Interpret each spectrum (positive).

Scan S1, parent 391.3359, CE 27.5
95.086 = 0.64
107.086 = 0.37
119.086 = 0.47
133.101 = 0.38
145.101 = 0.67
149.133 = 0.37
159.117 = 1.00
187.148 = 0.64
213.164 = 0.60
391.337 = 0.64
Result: Tentative formulas, best first: C29H43+, score 0.87. Assuming C29H43+: assigned ions: 213.164 C16H21+, 187.148 C14H19+, 159.117 C12H15+, 149.133 C11H17+, 145.101 C11H13+, 133.101 C10H13+, 119.086 C9H11+, 107.086 C8H11+, 95.086 C7H11+. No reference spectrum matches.

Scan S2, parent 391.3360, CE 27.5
81.071 = 0.33 "C6H9+"
93.070 = 0.25 "C7H9+"
95.086 = 0.48 "C7H11+"
105.070 = 0.26 "C8H9+"
107.086 = 0.34 "C8H11+"
119.086 = 0.33 "C9H11+"
121.102 = 0.26 "C9H13+"
145.101 = 0.34 "C11H13+"
187.148 = 0.30 "C14H19+"
391.336 = 1.00 "precursor"
Result: Ion formula probably C29H43+.

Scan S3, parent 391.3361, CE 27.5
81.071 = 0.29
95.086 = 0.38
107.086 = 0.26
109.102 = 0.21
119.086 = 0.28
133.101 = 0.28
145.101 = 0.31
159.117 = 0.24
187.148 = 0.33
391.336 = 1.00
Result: Tentative formulas, best first: C29H43+, score 0.87. Assuming C29H43+: fragments: 187.148 C14H19+, 159.117 C12H15+, 145.101 C11H13+, 133.101 C10H13+, 119.086 C9H11+, 109.102 C8H13+, 107.086 C8H11+, 95.086 C7H11+, 81.071 C6H9+. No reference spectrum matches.

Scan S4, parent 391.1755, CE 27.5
71.086 = 0.08 "C5H11+"
91.055 = 0.09 "C7H7+"
121.065 = 0.08 "C8H9O+"
149.023 = 0.31 "C8H5O3+"
161.060 = 1.00 "C10H9O2+"
161.096 = 0.22 "C11H13O+"
167.071 = 0.18 "C9H11O3+"
181.086 = 0.12 "C10H13O3+"
189.091 = 0.54 "C12H13O2+"
207.102 = 0.48 "C12H15O3+"
Result: C21H27O7+; most likely C21H26O7 as [M+H]+. No structure assigned.

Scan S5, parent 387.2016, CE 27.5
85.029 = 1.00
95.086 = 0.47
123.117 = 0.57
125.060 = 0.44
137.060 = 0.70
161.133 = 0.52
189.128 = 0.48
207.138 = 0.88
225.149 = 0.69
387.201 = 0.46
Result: Mass differences fit C6H10O5 to 225.149, C6H12O6 to 207.138. Fragments with one fitting formula: 161.133 C12H17+, 125.060 C7H9O2+, 123.117 C9H15+, 95.086 C7H11+, 85.029 C4H5O2+. No confident formula. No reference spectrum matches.

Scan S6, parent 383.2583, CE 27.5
67.055 = 0.51 "C5H7+"
81.071 = 0.54 "C6H9+"
91.055 = 0.60 "C7H7+"
93.070 = 1.00 "C7H9+"
95.086 = 0.53 "C7H11+"
105.070 = 0.85 "C8H9+"
107.086 = 0.57 "C8H11+"
119.086 = 0.66 "C9H11+"
221.154 = 0.70 "C14H21O2+"
383.257 = 0.63 "precursor"
Result: C25H35O3+; most likely C25H34O3 as [M+H]+. No structure assigned. Class: Prenol lipids.
Candidates for C25H34O3 [M+H]+, with the chance of each: 25% 5,6-epoxy-3-hydroxy-5,6-dihydro-12'-apo-beta-caroten-12'-al, CC(C=O)=CC=CC=C(C)C=CC=C(C)C=CC12OC1(C)CC(O)CC2(C)C; 4% CC(C=O)=CC=CC=C(C)C=CC=C(C)C=C=C1C(C)(C)CC(O)CC1(C)O; 3% CC(C=CC=C(C)C=CC1=C(C)C(=O)C(O)CC1(C)C)=CC=CC=C(C)CO (in silico); 68% other

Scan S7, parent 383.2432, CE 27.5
81.071 = 1.00 "C6H9+"
93.070 = 0.55 "C7H9+"
95.086 = 0.65 "C7H11+"
105.070 = 0.71 "C8H9+"
107.086 = 0.53 "C8H11+"
109.102 = 0.48 "C8H13+"
119.086 = 0.77 "C9H11+"
133.102 = 0.50 "C10H13+"
333.112 = 0.46
365.138 = 0.59
Result: C21H35O6+; most likely C21H34O6 as [M+H]+. No structure assigned.

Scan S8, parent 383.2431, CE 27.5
81.071 = 1.00 "C6H9+"
85.029 = 0.48 "C4H5O2+"
93.071 = 0.64 "C7H9+"
95.086 = 0.80 "C7H11+"
105.070 = 0.58 "C8H9+"
107.086 = 0.65 "C8H11+"
109.102 = 0.56 "C8H13+"
119.086 = 0.84 "C9H11+"
135.117 = 0.53 "C10H15+"
159.117 = 0.57 "C12H15+"
Result: C21H35O6+; most likely C21H34O6 as [M+H]+. No structure assigned. Class: Prenol lipids.

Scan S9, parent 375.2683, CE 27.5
81.071 = 0.60 "C6H9+"
91.055 = 0.56 "C7H7+"
93.070 = 0.71 "C7H9+"
105.070 = 1.00 "C8H9+"
107.086 = 0.44 "C8H11+"
119.086 = 0.86 "C9H11+"
121.101 = 0.76 "C9H13+"
133.101 = 0.53 "C10H13+"
145.101 = 0.63 "C11H13+"
375.267 = 0.43 "precursor"
Result: Ion formula probably C27H35O+.
Candidates, with the chance of each: 13% 3-hydroxy-10'-apo-alpha-carotenal, CC(C=CC=O)=CC=CC=C(C)C=CC=C(C)C=CC1C(C)=CC(O)CC1(C)C as [M+H-H2O]+; 9% CC(C=CC=O)=CC=CC=C(C)C=CC=C(C)C=CC1C(C)=CC=CC1(C)C as [M+H]+ (in silico); 78% other

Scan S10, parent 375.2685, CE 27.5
81.071 = 0.53 "C6H9+"
91.055 = 0.58 "C7H7+"
93.070 = 0.68 "C7H9+"
105.070 = 1.00 "C8H9+"
107.086 = 0.41 "C8H11+"
119.086 = 0.75 "C9H11+"
121.101 = 0.69 "C9H13+"
133.101 = 0.43 "C10H13+"
145.101 = 0.60 "C11H13+"
157.102 = 0.44 "C12H13+"
Result: Ion formula probably C27H35O+.
Candidates, with the chance of each: 13% 3-hydroxy-10'-apo-alpha-carotenal, CC(C=CC=O)=CC=CC=C(C)C=CC=C(C)C=CC1C(C)=CC(O)CC1(C)C as [M+H-H2O]+; 9% CC(C=CC=O)=CC=CC=C(C)C=CC=C(C)C=CC1C(C)=CC=CC1(C)C as [M+H]+ (in silico); 78% other

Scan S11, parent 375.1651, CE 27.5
67.055 = 0.19 "C5H7+"
69.034 = 0.65 "C4H5O+"
81.034 = 0.21 "C5H5O+"
83.050 = 0.18 "C5H7O+"
85.065 = 0.29 "C5H9O+"
97.029 = 0.25 "C5H5O2+"
109.102 = 0.30 "C8H13+"
123.044 = 0.33 "C7H7O2+"
125.096 = 1.00 "C8H13O+"
211.133 = 0.30 "C12H19O3+"
Result: C17H27O9+; most likely C17H26O9 as [M+H]+. No structure assigned.

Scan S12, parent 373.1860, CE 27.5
81.034 = 0.36 "C5H5O+"
81.071 = 0.87 "C6H9+"
91.055 = 0.30 "C7H7+"
105.070 = 0.49 "C8H9+"
109.029 = 0.33 "C6H5O2+"
119.086 = 0.36 "C9H11+"
123.117 = 0.35 "C9H15+"
147.117 = 1.00 "C11H15+"
165.128 = 0.59 "C11H17O+"
167.071 = 0.27 "C9H11O3+"
Result: Ion formula probably C18H29O8+.

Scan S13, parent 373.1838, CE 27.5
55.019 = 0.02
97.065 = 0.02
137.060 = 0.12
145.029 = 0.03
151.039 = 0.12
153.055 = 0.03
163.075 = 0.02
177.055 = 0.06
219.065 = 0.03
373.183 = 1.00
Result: Fragments with one fitting formula: 153.055 C8H9O3+, 97.065 C6H9O+. Tentative formulas, best first: C22H29O3S+, score 0.18; C16H30NaO8+, score 0.18. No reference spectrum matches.

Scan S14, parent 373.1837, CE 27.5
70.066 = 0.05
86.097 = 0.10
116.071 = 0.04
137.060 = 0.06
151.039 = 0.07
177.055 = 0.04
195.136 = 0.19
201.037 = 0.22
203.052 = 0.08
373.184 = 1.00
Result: Fragments with one fitting formula: 116.071 C5H10NO2+. No confident formula. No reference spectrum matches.

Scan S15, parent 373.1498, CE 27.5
103.055 = 0.24 "C8H7+"
107.050 = 0.86 "C7H7O+"
131.050 = 0.26 "C9H7O+"
135.081 = 0.23 "C9H11O+"
137.060 = 0.43 "C8H9O2+"
163.076 = 1.00 "C10H11O2+"
167.071 = 0.53 "C9H11O3+"
195.102 = 0.40 "C11H15O3+"
220.170 = 0.22
313.118 = 0.31
Result: C17H25O9+; most likely C17H24O9 as [M+H]+. No structure assigned.

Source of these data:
Study organism: Rosa multiflora
Acquired on: Q Exactive
Study: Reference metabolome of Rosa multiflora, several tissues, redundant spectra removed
